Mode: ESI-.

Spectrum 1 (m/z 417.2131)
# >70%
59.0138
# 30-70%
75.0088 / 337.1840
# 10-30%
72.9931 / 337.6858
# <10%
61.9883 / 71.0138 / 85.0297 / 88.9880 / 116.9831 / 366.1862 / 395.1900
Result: Best ion formula, uncertain: C20H33O9-. Collision energy 27.5.

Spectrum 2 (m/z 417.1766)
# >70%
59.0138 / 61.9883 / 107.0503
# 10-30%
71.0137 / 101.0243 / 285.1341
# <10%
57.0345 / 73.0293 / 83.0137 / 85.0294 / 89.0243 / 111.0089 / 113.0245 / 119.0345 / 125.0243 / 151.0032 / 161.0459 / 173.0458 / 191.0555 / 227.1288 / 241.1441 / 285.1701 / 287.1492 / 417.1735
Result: Mass differences fit C5H8O4 to 285.1341. Best ion formula, uncertain: C19H29O10-. Collision energy 27.5.

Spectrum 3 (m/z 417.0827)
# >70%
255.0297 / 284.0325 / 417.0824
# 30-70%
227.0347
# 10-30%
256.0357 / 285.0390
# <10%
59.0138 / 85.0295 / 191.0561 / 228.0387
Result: Mass differences fit C6H10O5 to 255.0297. Likely Juglanin, O=c1c(OC2OC(CO)C(O)C2O)c(-c2ccc(O)cc2)oc2cc(O)cc(O)c12 or a close isomer (C20H18O10, [M-H]-). Class: Flavonoids. Collision energy 27.5.
Candidates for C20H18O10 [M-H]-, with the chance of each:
Juglanin, O=c1c(OC2OC(CO)C(O)C2O)c(-c2ccc(O)cc2)oc2cc(O)cc(O)c12 (0.20)
Kaempferol-3-O-arabinoside, O=c1c(OC2OCC(O)C(O)C2O)c(-c2ccc(O)cc2)oc2cc(O)cc(O)c12 (0.14)
none of these (0.66)

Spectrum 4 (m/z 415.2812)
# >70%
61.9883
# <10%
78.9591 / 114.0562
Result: Best ion formula, uncertain: C21H39N2O6-. Collision energy 27.5.

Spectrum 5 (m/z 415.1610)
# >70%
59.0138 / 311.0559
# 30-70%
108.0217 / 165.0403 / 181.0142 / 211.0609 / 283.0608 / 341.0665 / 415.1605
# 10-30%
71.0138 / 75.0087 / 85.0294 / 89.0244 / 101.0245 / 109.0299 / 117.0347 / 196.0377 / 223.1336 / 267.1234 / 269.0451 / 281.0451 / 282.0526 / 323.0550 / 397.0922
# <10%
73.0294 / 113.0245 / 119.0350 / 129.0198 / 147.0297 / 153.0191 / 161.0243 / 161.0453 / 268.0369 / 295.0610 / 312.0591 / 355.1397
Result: Likely formula C19H28O10 ([M-H]-, ion C19H27O10-). Collision energy 27.5.
Candidates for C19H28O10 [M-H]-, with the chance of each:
Cc1ccc(OC2OC(COC3OC(C)C(O)C(O)C3O)C(O)C(O)C2O)cc1 (0.14)
OCC1OC(OC2C(O)COC(OCCc3ccccc3)C2O)C(O)C(O)C1O (0.04)
OCC1OC(OCCc2ccccc2)C(O)C(O)C1OC1OCC(O)(CO)C1O (0.03)
none of these (0.79)

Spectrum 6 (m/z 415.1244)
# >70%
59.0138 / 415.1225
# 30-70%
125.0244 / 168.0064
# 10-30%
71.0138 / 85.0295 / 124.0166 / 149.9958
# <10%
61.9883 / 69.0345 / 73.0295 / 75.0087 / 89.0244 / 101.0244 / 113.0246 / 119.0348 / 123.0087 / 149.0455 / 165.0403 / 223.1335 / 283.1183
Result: Low-mass fragments fit 125.0244 C6H5O3-, 89.0244 C3H5O3-, 85.0295 C4H5O2-, 71.0138 C3H3O2-, 59.0138 C2H3O2-. Formula: undetermined. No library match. Collision energy 27.5.

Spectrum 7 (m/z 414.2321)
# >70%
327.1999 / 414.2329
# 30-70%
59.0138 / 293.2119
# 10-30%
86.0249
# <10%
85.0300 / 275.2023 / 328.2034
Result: Low-mass fragments fit 86.0249 C3H4NO2-, 59.0138 C2H3O2-. Tentative formulas, best first: C21H36NO5S- 0.82. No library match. Collision energy 27.5.

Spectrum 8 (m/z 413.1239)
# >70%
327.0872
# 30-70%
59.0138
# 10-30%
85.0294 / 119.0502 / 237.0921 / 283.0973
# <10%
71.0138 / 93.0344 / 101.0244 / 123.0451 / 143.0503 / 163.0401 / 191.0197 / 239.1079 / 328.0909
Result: Mass differences fit C6H8O6 to 237.0921. Best ion formula, uncertain: C22H21O8-. Collision energy 27.5.

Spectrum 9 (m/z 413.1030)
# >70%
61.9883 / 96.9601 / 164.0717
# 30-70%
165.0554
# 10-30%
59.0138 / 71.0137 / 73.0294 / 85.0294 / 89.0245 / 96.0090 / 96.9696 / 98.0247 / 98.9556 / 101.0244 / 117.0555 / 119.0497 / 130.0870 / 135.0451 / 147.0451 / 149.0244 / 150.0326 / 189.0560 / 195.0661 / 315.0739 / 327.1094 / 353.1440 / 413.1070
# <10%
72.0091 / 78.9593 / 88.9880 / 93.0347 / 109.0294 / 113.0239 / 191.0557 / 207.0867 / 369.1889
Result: Low-mass fragments fit 117.0555 C5H9O3-, 101.0244 C4H5O3-, 73.0294 C3H5O2-, 71.0137 C3H3O2-, 59.0138 C2H3O2-. Tentative formulas, best first: C17H21N2O8S- 0.55. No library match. Collision energy 27.5.

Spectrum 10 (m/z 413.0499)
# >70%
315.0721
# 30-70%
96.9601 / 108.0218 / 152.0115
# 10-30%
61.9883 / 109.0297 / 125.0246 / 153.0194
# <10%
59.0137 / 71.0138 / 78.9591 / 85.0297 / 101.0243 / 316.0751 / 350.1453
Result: Low-mass fragments fit 125.0246 C6H5O3-, 109.0297 C6H5O2-, 59.0137 C2H3O2-. Formula: undetermined. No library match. Collision energy 27.5.

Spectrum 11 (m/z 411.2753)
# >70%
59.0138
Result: Best ion formula, uncertain: C23H39O6-. Collision energy 27.5.

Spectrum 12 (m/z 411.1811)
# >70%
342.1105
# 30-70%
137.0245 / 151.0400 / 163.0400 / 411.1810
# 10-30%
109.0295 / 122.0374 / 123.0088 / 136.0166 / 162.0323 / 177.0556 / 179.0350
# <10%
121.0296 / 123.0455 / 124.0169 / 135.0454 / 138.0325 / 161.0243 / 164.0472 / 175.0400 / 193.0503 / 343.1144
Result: Likely formula C24H28O6 ([M-H]-, ion C24H27O6-). Collision energy 27.5.

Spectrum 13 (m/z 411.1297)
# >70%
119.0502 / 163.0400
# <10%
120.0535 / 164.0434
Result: Likely formula C19H24O10 ([M-H]-, ion C19H23O10-). Collision energy 27.5.

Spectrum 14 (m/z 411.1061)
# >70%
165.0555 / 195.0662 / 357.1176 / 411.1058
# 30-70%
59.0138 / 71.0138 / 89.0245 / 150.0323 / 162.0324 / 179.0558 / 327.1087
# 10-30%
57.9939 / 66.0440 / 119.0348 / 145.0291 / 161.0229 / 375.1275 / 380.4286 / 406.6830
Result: Low-mass fragments fit 89.0245 C3H5O3-, 71.0138 C3H3O2-, 59.0138 C2H3O2-. Formula: undetermined. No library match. Collision energy 27.5.

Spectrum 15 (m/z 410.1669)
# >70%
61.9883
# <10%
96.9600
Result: Best ion formula, uncertain: C16H28NO11-. Collision energy 27.5.

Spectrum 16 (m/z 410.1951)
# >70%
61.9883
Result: Tentative formulas, best first: C17H33NO8P- 0.49. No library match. Collision energy 27.5.

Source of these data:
Source given for the study: Zanthoxylum armatum
Instrument: Q Exactive
Study: Reference metabolome of Zanthoxylum armatum, several tissues, redundant spectra removed
